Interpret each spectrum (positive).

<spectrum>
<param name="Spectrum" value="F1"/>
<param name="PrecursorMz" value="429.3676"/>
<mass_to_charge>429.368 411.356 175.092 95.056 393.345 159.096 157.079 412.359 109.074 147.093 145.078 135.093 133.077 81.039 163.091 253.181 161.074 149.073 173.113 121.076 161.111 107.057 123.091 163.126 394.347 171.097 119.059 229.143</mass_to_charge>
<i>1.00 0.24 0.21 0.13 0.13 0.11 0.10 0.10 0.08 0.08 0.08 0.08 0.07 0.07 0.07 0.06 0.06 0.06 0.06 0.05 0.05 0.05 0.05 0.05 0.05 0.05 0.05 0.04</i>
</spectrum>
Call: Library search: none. Formula: undetermined. Precursor loses H2O to 411.356, 2 H2O to 393.345. Fragments with one fitting formula: 121.076 C7H9N2+. RT = 6.9 min

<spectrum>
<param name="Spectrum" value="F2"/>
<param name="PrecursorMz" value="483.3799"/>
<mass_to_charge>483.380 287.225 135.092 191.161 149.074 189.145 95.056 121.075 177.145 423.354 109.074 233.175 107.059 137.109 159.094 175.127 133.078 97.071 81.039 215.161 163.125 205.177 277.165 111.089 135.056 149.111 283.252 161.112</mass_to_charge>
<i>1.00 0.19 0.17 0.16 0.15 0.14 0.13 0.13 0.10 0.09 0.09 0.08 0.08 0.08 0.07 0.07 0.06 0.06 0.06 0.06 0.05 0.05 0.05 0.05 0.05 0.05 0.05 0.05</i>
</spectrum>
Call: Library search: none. Formula: undetermined. Fragments with one fitting formula: 135.092 C8H11N2+. RT = 7.1 min

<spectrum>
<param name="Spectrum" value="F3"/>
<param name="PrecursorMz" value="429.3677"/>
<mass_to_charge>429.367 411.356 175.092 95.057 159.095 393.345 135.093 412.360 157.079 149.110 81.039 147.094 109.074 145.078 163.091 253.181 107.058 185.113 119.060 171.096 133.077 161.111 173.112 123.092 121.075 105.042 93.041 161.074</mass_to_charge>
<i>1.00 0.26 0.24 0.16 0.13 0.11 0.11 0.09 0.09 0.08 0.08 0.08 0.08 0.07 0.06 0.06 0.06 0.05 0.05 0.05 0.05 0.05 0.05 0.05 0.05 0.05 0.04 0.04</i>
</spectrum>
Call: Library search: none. Formula: undetermined. Precursor loses H2O to 411.356, 2 H2O to 393.345. Fragments with one fitting formula: 123.092 C7H11N2+. RT = 7.0 min

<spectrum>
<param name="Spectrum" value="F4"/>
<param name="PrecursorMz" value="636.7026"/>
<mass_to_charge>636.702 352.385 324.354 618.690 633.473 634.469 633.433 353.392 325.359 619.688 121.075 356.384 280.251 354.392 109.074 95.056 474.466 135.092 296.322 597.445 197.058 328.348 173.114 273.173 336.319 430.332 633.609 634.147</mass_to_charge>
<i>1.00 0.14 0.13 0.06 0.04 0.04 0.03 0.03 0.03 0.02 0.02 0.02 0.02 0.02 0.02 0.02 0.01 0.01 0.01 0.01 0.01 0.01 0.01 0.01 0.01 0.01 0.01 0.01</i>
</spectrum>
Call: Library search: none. Formula: undetermined. Precursor loses H2O to 618.690. Fragments with one fitting formula: 135.092 C8H11N2+. RT = 7.2 min

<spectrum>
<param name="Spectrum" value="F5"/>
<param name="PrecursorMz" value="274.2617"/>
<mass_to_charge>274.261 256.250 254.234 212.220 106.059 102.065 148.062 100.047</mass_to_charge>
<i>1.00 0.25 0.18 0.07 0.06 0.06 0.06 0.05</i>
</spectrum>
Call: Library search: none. Formula: undetermined. Precursor loses H2O to 256.250. RT = 8.0 min

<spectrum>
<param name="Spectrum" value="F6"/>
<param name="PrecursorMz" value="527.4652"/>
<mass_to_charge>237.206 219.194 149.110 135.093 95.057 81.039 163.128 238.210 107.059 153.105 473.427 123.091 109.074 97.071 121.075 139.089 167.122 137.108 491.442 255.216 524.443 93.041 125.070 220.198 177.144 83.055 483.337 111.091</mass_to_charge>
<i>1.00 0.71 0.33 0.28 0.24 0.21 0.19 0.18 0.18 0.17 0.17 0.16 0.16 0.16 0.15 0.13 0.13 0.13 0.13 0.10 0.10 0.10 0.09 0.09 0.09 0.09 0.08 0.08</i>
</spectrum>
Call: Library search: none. Formula: undetermined. Precursor loses 2 H2O to 491.442. Fragments with one fitting formula: 137.108 C8H13N2+. RT = 7.0 min

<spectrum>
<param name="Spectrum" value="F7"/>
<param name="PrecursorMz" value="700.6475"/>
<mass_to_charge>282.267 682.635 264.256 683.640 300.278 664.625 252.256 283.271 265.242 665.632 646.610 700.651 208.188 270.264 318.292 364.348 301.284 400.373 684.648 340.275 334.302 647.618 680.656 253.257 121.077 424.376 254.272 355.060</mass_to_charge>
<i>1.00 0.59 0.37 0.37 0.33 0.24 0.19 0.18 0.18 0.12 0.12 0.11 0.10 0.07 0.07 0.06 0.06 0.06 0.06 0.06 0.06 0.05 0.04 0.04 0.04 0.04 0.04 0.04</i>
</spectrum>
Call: Ion formula probably C42H86NO6+. A better scan would help confirm this. RT = 7.4 min

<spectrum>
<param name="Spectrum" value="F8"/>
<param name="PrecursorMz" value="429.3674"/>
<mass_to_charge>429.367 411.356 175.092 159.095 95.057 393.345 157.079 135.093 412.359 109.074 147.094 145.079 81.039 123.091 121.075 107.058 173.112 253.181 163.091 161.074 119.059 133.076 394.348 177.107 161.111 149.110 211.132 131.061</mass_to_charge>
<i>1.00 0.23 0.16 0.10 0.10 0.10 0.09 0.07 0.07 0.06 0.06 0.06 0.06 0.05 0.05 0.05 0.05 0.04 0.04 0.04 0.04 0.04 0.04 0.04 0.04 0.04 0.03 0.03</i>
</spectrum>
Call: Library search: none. Formula: undetermined. Precursor loses H2O to 411.356, 2 H2O to 393.345. Fragments with one fitting formula: 133.076 C8H9N2+. RT = 6.9 min

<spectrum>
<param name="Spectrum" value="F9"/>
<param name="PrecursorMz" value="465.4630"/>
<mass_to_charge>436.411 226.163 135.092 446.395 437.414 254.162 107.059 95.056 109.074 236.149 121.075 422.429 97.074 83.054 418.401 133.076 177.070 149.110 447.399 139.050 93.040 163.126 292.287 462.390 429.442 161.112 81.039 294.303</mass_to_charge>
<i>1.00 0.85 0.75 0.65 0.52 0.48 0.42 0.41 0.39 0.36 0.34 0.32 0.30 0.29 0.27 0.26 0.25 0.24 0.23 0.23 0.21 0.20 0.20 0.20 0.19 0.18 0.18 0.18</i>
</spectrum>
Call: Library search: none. Formula: undetermined. Precursor loses 2 H2O to 429.442. Fragments with one fitting formula: 139.050 C6H7N2O2+, 133.076 C8H9N2+. RT = 7.2 min

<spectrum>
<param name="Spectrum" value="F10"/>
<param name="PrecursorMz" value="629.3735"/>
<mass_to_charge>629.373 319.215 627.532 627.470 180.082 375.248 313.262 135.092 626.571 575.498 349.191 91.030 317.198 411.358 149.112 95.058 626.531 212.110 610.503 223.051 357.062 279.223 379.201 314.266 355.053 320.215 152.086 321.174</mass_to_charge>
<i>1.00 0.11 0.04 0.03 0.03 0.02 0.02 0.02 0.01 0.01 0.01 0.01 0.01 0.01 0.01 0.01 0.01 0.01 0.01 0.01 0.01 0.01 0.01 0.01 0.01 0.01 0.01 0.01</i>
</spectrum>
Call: Ion formula probably C38H55NaO4P+. This ion alone may not settle the call. RT = 7.8 min

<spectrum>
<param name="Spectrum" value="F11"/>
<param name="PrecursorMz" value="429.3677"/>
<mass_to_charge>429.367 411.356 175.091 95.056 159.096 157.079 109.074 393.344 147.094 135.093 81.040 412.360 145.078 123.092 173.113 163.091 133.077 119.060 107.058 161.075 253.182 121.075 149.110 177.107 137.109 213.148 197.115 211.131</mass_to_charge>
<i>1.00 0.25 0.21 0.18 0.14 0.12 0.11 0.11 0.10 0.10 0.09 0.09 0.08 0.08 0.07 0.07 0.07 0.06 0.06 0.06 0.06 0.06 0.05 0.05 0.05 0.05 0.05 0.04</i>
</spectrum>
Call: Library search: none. Formula: undetermined. Precursor loses H2O to 411.356. Fragments with one fitting formula: 123.092 C7H11N2+. RT = 7.0 min

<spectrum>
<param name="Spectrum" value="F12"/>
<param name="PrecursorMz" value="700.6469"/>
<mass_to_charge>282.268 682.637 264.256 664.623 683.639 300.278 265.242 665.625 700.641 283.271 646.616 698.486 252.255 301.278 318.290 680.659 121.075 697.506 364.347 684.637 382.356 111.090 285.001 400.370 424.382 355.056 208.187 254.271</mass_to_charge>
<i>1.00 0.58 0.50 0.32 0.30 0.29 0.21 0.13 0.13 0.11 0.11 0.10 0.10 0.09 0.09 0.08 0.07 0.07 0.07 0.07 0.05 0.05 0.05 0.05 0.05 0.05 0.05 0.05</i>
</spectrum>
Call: Ion formula probably C42H86NO6+. A better scan would help confirm this. RT = 7.4 min

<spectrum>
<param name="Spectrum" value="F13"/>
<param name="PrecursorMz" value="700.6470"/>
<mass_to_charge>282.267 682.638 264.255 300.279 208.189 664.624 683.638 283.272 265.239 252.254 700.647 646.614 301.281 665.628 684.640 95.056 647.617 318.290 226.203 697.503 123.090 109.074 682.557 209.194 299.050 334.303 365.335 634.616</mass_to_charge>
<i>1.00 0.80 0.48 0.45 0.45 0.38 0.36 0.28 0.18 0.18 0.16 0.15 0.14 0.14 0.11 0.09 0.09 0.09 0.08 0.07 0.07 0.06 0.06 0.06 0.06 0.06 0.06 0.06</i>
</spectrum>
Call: Ion formula probably C42H86NO6+. A better scan would help confirm this. Some main peaks are unassigned, so the spectrum may be mixed. RT = 7.3 min

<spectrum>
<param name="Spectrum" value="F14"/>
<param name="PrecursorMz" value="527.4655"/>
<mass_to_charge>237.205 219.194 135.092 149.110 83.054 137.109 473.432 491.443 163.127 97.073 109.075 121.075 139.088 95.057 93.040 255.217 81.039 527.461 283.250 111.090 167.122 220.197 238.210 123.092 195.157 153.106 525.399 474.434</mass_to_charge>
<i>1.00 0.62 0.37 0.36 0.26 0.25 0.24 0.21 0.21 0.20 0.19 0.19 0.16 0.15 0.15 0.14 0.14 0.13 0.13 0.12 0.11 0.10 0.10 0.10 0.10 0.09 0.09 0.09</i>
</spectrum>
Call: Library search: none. Formula: undetermined. Precursor loses 2 H2O to 491.443. Fragments with one fitting formula: 135.092 C8H11N2+. RT = 7.1 min

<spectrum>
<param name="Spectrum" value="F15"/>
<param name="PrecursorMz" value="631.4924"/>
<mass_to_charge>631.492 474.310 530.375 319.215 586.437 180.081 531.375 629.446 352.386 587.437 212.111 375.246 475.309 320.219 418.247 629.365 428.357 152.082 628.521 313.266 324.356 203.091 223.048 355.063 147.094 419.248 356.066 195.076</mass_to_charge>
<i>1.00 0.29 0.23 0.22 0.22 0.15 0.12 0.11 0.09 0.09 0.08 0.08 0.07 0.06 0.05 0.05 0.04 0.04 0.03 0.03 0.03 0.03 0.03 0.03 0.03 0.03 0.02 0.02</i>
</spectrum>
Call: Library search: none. Formula: undetermined. Fragments with one fitting formula: 152.082 C7H10N3O+. RT = 7.9 min

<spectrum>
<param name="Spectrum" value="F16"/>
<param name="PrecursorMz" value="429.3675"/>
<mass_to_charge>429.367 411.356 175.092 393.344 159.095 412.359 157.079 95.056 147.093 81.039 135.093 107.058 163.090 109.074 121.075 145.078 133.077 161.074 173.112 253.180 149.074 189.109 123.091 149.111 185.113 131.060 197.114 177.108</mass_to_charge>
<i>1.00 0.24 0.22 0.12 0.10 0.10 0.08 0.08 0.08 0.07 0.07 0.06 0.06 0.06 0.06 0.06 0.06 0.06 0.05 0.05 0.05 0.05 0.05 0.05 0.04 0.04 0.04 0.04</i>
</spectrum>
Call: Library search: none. Formula: undetermined. Precursor loses H2O to 411.356. Fragments with one fitting formula: 131.060 C8H7N2+. RT = 7.0 min

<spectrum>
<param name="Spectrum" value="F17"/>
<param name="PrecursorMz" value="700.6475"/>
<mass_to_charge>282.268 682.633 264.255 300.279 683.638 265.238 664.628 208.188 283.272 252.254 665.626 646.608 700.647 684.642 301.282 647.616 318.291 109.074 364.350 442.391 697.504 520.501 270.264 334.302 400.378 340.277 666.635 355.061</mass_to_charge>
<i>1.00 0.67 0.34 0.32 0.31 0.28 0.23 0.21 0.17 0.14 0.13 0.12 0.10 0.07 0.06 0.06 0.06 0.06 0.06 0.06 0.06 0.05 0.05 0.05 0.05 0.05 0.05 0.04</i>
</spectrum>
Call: Ion formula probably C42H86NO6+. A better scan would help confirm this. RT = 7.3 min

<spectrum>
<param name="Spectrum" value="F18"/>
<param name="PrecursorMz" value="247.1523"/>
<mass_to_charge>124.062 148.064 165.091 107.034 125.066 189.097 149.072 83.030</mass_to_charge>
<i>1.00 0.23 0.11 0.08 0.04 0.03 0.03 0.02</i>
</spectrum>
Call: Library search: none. Formula: undetermined. Fragments with one fitting formula: 107.034 C3H7O4+. RT = 7.2 min

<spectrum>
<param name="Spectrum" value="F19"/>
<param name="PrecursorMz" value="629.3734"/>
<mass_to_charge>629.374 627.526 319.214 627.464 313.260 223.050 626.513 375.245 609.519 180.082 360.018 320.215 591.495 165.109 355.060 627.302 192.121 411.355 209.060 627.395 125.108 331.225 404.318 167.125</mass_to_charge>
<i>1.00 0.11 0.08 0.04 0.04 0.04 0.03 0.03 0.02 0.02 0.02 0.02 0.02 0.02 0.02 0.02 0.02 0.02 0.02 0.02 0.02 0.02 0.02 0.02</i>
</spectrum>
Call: Ion formula probably C38H55NaO4P+. This ion alone may not settle the call. RT = 7.7 min

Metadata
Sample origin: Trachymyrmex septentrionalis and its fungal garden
Mass spectrometer: impact HD
Material: fungus garden
Extract: dichloromethane:methanol 2:1
Latitude and longitude as deposited: 34.59 N, 78.45 W
Project: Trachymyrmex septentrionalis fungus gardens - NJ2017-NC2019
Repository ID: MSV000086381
